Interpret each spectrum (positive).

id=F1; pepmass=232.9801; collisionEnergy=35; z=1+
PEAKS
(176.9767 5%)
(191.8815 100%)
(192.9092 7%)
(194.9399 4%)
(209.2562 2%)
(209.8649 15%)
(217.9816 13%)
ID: Likely inorganic or metal-containing ion. A better scan would help confirm this. RT = 7.0 min

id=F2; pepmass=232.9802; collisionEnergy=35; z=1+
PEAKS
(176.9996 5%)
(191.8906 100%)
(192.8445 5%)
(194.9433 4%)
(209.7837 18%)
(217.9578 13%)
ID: Likely inorganic or metal-containing ion. A better scan would help confirm this. RT = 9.1 min

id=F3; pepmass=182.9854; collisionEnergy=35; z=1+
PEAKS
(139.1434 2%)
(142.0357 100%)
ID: Likely inorganic or metal-containing ion. A better scan would help confirm this. RT = 13.3 min

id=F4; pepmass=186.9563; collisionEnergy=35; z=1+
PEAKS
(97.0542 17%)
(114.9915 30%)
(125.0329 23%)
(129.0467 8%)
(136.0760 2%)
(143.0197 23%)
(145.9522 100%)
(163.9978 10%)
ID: Likely inorganic or metal-containing ion. A better scan would help confirm this. RT = 11.3 min

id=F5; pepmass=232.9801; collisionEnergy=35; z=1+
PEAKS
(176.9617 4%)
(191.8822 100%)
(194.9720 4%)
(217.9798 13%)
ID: Likely inorganic or metal-containing ion. RT = 18.2 min

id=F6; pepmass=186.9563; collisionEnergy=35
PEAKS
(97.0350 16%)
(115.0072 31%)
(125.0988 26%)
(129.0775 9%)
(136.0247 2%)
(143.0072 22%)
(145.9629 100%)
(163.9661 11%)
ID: Likely inorganic or metal-containing ion. A better scan would help confirm this. RT = 14.1 min

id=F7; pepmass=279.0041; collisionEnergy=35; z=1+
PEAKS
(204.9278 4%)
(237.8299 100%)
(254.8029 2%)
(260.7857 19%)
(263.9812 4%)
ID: Likely inorganic or metal-containing ion. RT = 12.2 min

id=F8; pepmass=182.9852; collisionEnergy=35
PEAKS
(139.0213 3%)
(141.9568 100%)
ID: Likely inorganic or metal-containing ion. RT = 5.5 min

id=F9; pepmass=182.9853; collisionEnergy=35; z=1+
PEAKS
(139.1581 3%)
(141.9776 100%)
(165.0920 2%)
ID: Likely inorganic or metal-containing ion. RT = 8.4 min

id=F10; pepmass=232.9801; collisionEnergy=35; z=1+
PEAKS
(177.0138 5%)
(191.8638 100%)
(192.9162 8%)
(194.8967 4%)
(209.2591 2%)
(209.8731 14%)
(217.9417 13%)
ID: Likely inorganic or metal-containing ion. RT = 5.5 min

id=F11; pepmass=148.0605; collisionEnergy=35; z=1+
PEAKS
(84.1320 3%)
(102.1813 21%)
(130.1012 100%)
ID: Best ion formula, uncertain: C5H10NO4+. A better scan would help confirm this. Some main peaks are unassigned, so the spectrum may be mixed. RT = 6.0 min

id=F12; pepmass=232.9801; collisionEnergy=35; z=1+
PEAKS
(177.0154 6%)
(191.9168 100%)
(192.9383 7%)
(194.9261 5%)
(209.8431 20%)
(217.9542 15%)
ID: Likely inorganic or metal-containing ion. RT = 6.3 min

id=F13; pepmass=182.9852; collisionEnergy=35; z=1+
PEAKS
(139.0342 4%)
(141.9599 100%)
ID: Likely inorganic or metal-containing ion. RT = 14.1 min

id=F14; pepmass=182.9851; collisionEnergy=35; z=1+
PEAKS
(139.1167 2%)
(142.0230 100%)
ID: Likely inorganic or metal-containing ion. A better scan would help confirm this. RT = 7.3 min

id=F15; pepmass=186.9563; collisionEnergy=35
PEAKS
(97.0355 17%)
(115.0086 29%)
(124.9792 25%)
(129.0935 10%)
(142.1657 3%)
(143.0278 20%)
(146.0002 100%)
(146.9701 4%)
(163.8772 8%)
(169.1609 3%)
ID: Likely inorganic or metal-containing ion. A better scan would help confirm this. RT = 18.9 min

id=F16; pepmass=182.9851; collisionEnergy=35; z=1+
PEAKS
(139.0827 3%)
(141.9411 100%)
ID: Likely inorganic or metal-containing ion. A better scan would help confirm this. RT = 1.7 min

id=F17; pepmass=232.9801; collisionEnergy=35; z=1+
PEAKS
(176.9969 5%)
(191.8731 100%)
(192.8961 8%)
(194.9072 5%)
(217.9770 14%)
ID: Likely inorganic or metal-containing ion. A better scan would help confirm this. RT = 11.4 min

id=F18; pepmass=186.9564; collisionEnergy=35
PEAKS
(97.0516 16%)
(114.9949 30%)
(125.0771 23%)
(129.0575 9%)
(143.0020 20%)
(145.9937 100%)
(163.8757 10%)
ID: Likely inorganic or metal-containing ion. A better scan would help confirm this. RT = 14.8 min

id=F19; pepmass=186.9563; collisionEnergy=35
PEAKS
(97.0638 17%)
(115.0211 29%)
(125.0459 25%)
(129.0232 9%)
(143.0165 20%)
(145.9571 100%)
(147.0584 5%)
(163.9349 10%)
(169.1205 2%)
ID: Likely inorganic or metal-containing ion. A better scan would help confirm this. RT = 18.2 min

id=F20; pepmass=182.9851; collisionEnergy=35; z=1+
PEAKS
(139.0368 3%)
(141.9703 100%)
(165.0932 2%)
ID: Likely inorganic or metal-containing ion. RT = 9.9 min

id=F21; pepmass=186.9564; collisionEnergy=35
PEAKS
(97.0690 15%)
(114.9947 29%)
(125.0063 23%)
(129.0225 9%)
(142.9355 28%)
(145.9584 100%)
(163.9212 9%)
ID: Likely inorganic or metal-containing ion. A better scan would help confirm this. RT = 9.1 min

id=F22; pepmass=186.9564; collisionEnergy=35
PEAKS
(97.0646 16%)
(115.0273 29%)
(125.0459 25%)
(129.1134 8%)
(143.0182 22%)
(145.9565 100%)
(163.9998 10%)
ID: Likely inorganic or metal-containing ion. A better scan would help confirm this. RT = 5.6 min

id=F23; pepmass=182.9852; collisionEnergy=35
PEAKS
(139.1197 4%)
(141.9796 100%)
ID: Likely inorganic or metal-containing ion. RT = 15.0 min

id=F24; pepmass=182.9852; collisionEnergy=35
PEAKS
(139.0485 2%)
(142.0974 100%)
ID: Likely inorganic or metal-containing ion. A better scan would help confirm this. RT = 3.6 min

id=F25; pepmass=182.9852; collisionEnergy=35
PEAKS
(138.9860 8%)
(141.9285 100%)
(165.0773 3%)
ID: Likely inorganic or metal-containing ion. RT = 19.3 min

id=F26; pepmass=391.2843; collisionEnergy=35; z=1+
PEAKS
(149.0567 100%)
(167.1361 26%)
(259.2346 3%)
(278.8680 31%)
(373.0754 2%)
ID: Best ion formula, uncertain: C24H39O4+. A better scan would help confirm this. Some main peaks are unassigned, so the spectrum may be mixed. RT = 8.9 min

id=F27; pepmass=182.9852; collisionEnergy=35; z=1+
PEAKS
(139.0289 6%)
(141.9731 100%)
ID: Likely inorganic or metal-containing ion. RT = 16.5 min

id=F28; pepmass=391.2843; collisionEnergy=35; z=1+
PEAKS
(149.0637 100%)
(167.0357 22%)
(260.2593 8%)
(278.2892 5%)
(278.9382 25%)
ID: Best ion formula, uncertain: C24H39O4+. Some main peaks are unassigned, so the spectrum may be mixed. RT = 18.4 min

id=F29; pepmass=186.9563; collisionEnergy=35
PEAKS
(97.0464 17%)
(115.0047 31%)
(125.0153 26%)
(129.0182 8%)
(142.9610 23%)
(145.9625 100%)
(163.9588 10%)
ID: Likely inorganic or metal-containing ion. A better scan would help confirm this. RT = 16.3 min

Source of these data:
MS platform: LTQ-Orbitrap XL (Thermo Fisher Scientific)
Sample metadata: blank or medium control
Data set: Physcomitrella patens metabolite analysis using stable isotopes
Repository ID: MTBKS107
